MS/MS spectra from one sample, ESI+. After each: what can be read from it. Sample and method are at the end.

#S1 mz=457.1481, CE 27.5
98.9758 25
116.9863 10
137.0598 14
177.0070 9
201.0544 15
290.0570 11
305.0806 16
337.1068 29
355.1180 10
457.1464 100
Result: Not annotated.

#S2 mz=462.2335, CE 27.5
119.0859 21 C9H11+
131.0858 12 C10H11+
135.0806 11 C9H11O+
149.0961 16 C10H13O+
175.0752 10 C11H11O2+
187.1117 10 C13H15O+
199.1120 21 C14H15O+
217.1224 19 C14H17O2+
247.1330 61 C15H19O3+
265.1435 100 C15H21O4+ loss of C6H15NO6
Result: Tentatively dihydrophaseic acid 4-O-glucoside, CC(C=CC1(O)C2(C)COC1(C)CC(OC1OC(CO)C(O)C(O)C1O)C2)=CC(=O)O or a related isomer (C21H32O10, [M+NH4]+). Likely class: Prenol lipids. Confidence 0.66.
Structure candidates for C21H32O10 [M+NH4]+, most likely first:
42% dihydrophaseic acid 4-O-glucoside, CC(C=CC1(O)C2(C)COC1(C)CC(OC1OC(CO)C(O)C(O)C1O)C2)=CC(=O)O
11% CC1C2(OC3OC(CO)C(O)C(O)C3O)CC34CC(=O)OC3(CC(O)C4C)C1(C)CO2
47% none of these

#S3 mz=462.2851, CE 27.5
67.0551 21 C5H7+
69.0707 26 C5H9+
81.0341 17 C5H5O+
91.0548 19 C7H7+
107.0496 22 C7H7O+
137.0598 39 C8H9O2+
149.0962 21 C10H13O+
291.1956 42 C18H27O3+ loss of C8H13NO3
427.2482 16 C26H35O5+ loss of H2O + NH3
462.2851 100 C26H40NO6+ precursor
Result: Tentative composition C26H40NO6+. Confidence 0.78.

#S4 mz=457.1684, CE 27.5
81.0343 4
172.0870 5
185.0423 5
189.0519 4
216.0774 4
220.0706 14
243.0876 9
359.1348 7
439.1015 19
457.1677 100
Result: By mass alone: 172.0870 C10H10N3+.

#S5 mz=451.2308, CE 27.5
81.0705 1 C6H9+
91.0550 1 C7H7+
95.0862 1 C7H11+
105.0703 1 C8H9+
119.0858 2 C9H11+
133.1012 1 C10H13+
201.0377 1 C6H10NaO6+
203.1431 3 C14H19O+
289.1785 1 C16H26NaO3+ loss of C6H10O5
451.2305 100 C22H36NaO8+ precursor
Result: Tentative composition C22H36NaO8+. Confidence 0.70.

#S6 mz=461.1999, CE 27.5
177.0784 7
213.1462 9 C10H22NaO3+
241.1409 6 C11H22NaO4+
246.1494 3
357.1870 2
375.1992 22 C16H32NaO8+ loss of C3H2O3
417.2095 46 C18H34NaO9+ loss of CO2
418.2125 2
461.1995 100 C19H34NaO11+ precursor
Result: Tentative composition C19H34NaO11+. Confidence 0.67.

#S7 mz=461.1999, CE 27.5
177.0784 7
213.1462 9 C10H22NaO3+
241.1409 6 C11H22NaO4+
246.1494 3
357.1870 2
375.1992 22 C16H32NaO8+ loss of C3H2O3
417.2095 46 C18H34NaO9+ loss of CO2
418.2125 2
461.1995 100 C19H34NaO11+ precursor
Result: Tentative composition C19H34NaO11+. Confidence 0.67.

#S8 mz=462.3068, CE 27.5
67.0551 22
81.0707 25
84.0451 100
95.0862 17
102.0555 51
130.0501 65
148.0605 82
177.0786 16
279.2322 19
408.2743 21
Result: By mass alone: 148.0605 C5H10NO4+, 130.0501 C5H8NO3+, 102.0555 C4H8NO2+, 95.0862 C7H11+.

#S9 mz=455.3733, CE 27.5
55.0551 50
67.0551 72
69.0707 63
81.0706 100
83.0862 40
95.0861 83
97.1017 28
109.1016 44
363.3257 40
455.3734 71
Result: By mass alone: 109.1016 C8H13+, 97.1017 C7H13+, 95.0861 C7H11+.

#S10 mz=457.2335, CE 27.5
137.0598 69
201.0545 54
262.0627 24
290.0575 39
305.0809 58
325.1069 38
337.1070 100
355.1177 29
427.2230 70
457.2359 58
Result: Neutral losses: CH2O to 427.2230.

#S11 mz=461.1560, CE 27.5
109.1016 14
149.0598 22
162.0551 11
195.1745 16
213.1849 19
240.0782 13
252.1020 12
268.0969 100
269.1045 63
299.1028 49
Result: Neutral losses: C6H10O5 to 299.1028. Formula candidates: C22H25N2O9+ (score 0.71, explains 97%); C23H29N2O4S2+ (score 0.11, explains 97%). Top candidate: [M+H]+ of C22H24N2O9. Assuming C22H25N2O9+: main product ions: 299.1028 C16H15N2O4+, 268.0969 C16H14NO3+, 252.1020 C16H14NO2+, 162.0551 C9H8NO2+, 149.0598 C9H9O2+, 109.1016 C8H13+.

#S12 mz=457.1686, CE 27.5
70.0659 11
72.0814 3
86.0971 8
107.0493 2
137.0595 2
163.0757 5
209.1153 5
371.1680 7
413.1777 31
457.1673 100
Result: Neutral losses: C3H2O3 to 371.1680. By mass alone: 107.0493 C7H7O+, 86.0971 C5H12N+, 72.0814 C4H10N+. Often a marker: 86.0971 (leucine or isoleucine immonium); isomers are possible.

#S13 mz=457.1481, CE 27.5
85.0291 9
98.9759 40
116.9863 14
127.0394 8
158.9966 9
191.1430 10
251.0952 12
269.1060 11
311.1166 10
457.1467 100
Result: By mass alone: 127.0394 C6H7O3+.

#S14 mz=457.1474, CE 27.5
133.1014 5 C10H13+
217.0470 8 C10H10NaO4+
232.0706 100 C11H13NaO4+•
233.0777 10
457.1474 81 C22H26NaO9+ precursor
Result: Ion C22H26NaO9+, likely [M+Na]+ of C22H26O9; structure open. Confidence 0.89.
Structure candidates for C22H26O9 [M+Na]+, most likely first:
12% COc1cc(C(=O)C(CO)Oc2c(OC)cc(C=CCO)cc2OC)cc(OC)c1O (in silico)
5% COc1cc(C(O)C(CO)Oc2c(OC)cc(C=CCO)cc2OC)cc2c1OCO2 (in silico)
83% none of these

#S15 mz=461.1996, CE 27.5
229.0691 2 C8H14NaO6+
317.0844 28 C11H18NaO9+ loss of C8H16O2
461.1997 100 C19H34NaO11+ precursor
Result: Tentative composition C19H34NaO11+. Confidence 0.51.

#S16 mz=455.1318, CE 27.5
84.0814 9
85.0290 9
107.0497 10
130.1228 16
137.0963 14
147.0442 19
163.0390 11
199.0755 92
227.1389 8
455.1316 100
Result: By mass alone: 137.0963 C9H13O+, 130.1228 C7H16NO+, 107.0497 C7H7O+, 85.0290 C4H5O2+. Formula candidates: C16H27N2O11S+ (score 0.09, explains 84%).

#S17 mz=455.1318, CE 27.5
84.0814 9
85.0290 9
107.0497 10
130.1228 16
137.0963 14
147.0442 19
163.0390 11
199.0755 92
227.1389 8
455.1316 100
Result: By mass alone: 137.0963 C9H13O+, 130.1228 C7H16NO+, 107.0497 C7H7O+, 85.0290 C4H5O2+. Formula candidates: C16H27N2O11S+ (score 0.09, explains 84%).

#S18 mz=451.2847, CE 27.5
55.0551 49 C4H7+
81.0705 33 C6H9+
83.0862 32 C6H11+
93.0705 41 C7H9+
95.0497 100 C6H7O+
95.0861 32 C7H11+
105.0704 41 C8H9+
107.0862 43 C8H11+
109.0652 92 C7H9O+
165.1275 100 C11H17O+
Result: Tentative composition C29H39O4+. Confidence 0.63.

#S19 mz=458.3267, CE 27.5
81.0705 80 C6H9+
95.0860 83 C7H11+
105.0704 68 C8H9+
107.0860 79 C8H11+
109.1015 58 C8H13+
119.0858 100 C9H11+
121.1014 64 C9H13+
133.1013 57 C10H13+
269.2266 84 C20H29+ loss of C8H15NO4
287.2368 59 C20H31O+ loss of C8H13NO3
Result: Tentative composition C28H44NO4+. This spectrum alone may not be enough to confirm it. Confidence 0.60.

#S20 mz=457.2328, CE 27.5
55.0551 25 C4H7+
67.0551 49 C5H7+
69.0707 31 C5H9+
81.0706 49 C6H9+
95.0861 35 C7H11+
120.9664 78
155.0681 20 C6H12NaO3+
337.2737 100
359.2557 34 C21H36NaO3+ loss of H3PO4
457.2310 87 C21H39NaO7P+ precursor
Result: The ion is C21H39NaO7P+. Likely class: Glycerophospholipids. Confidence 0.97.

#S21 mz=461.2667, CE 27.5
67.0551 40 C5H7+
79.0550 21 C6H7+
81.0706 41 C6H9+
93.0705 24 C7H9+
95.0861 31 C7H11+
98.9847 48 H4O4P+
109.1016 14 C8H13+
127.0157 15 C2H8O4P+
183.0419 15 C5H12O5P+
335.2581 100 C21H35O3+ loss of C2H7O4P
Result: Tentatively CCC=CCC=CCC=CCCCCCCCC(=O)OCC(O)COP(=O)(O)OCC or a related isomer (C23H41O7P, [M+H]+). Likely class: Glycerophospholipids. Confidence 0.52.
Structure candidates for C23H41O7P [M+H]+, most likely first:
43% CCC=CCC=CCC=CCCCCCCCC(=O)OCC(O)COP(=O)(O)OCC
4% CCC=CCC=CCC=CCCCCCCCC(=O)OC(CO)COP(=O)(O)OCC (in silico)
53% none of these

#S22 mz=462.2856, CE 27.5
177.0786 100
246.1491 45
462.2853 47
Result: Formula candidates: C26H40NO6+ (score 0.83, explains 82%). Top candidate: [M+H]+ of C26H39NO6.

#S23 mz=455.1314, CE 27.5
117.0339 23 C8H5O+
145.0285 58 C9H5O2+
149.0596 9 C9H9O2+
177.0547 100 C10H9O3+
230.0549 39 C11H11NaO4+•
231.0629 9 C11H12NaO4+
248.0657 12 C11H13NaO5+•
274.9751 11
279.1699 36
455.1300 68 C22H24NaO9+ precursor
Result: Ion C22H24NaO9+, likely [M+Na]+ of C22H24O9; structure open. Confidence 0.76.
Structure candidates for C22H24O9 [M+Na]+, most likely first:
13% COc1cc(C=CC(=O)OC(Cc2cc(OC)c(OC)c(OC)c2)C(=O)O)ccc1O
87% none of these

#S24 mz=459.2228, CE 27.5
81.0706 18 C6H9+
95.0861 31 C7H11+
107.0860 19 C8H11+
109.1016 100 C8H13+
119.0858 31 C9H11+
133.1012 19 C10H13+
135.1169 96 C10H15+
175.1482 43 C13H19+
193.1589 54 C13H21O+
211.1693 80 C13H23O2+
Result: Tentatively CC1=CC(=O)CC(C)(C)C1CCC(C)OC1OC(COC(=O)CC(=O)O)C(O)C(O)C1O or a related isomer (C22H34O10, [M+H]+). Likely class: Fatty Acyls. Confidence 0.68.
Structure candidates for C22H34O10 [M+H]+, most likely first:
68% CC1=CC(=O)CC(C)(C)C1CCC(C)OC1OC(COC(=O)CC(=O)O)C(O)C(O)C1O
32% none of these

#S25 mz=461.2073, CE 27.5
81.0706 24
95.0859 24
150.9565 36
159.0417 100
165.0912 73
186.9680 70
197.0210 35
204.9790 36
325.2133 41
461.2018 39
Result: By mass alone: 95.0859 C7H11+.

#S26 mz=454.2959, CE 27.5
79.0550 26 C6H7+
81.0706 29 C6H9+
125.0599 76 C7H9O2+
149.0237 15 C8H5O3+
161.0599 25 C10H9O2+
175.1485 16 C13H19+
193.0498 16 C10H9O4+
203.1432 25 C14H19O+
237.0759 21
454.2936 100 C28H40NO4+ precursor
Result: Tentative composition C28H40NO4+. Confidence 0.61.

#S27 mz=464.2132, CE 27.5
57.0344 11 C3H5O+
71.0500 71 C4H7O+
83.0498 9 C5H7O+
85.0291 100 C4H5O2+
121.0653 9 C8H9O+
129.0549 48 C6H9O3+
145.0648 6 C10H9O+
147.0653 32 C6H11O4+
187.0755 8 C12H11O2+
205.0860 10 C12H13O3+
Result: Tentatively CC1OC(OCC2OC(OCCc3ccc(O)cc3)C(O)C(O)C2O)C(O)C(O)C1O or a related isomer (C20H30O11, [M+NH4]+). Likely class: Organooxygen compounds. Confidence 0.51.
Structure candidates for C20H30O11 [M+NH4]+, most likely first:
8% crosatoside B, CC1OC(OC2C(OCCc3ccc(O)cc3)OC(CO)C(O)C2O)C(O)C(O)C1O
7% CC1OC(OCC2OC(Oc3ccc(CCO)cc3)C(O)C(O)C2O)C(O)C(O)C1O
5% CC1OC(OCC2OC(OCCc3ccc(O)cc3)C(O)C(O)C2O)C(O)C(O)C1O
80% none of these

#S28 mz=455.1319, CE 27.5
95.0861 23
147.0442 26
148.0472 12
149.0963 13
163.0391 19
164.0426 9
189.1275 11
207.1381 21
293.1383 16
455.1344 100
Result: By mass alone: 149.0963 C10H13O+, 95.0861 C7H11+.

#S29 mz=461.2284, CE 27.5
89.0391 8 C7H5+
117.0338 32 C8H5O+
145.0285 73 C9H5O2+
149.0598 10 C9H9O2+
177.0547 100 C10H9O3+
179.0705 6 C10H11O3+
325.1072 4
355.1180 5
461.2301 8 C24H33N2O7+ precursor
Result: Ion C24H33N2O7+, likely [M+H]+ of C24H32N2O7; structure open. Confidence 0.86.
Structure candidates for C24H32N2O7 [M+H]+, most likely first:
14% COc1cc(C(O)C(CO)Oc2ccc(C=CC(=O)NCCCCN)cc2OC)ccc1O (in silico)
86% none of these

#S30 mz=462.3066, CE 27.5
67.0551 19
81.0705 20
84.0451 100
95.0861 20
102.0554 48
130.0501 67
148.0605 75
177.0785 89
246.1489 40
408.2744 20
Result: Neutral losses: 3 H2O to 408.2744. By mass alone: 148.0605 C5H10NO4+, 130.0501 C5H8NO3+, 102.0554 C4H8NO2+, 95.0861 C7H11+.

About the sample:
Organism listed for the study: Sagittaria trifolia
Acquired on: Q Exactive
Study: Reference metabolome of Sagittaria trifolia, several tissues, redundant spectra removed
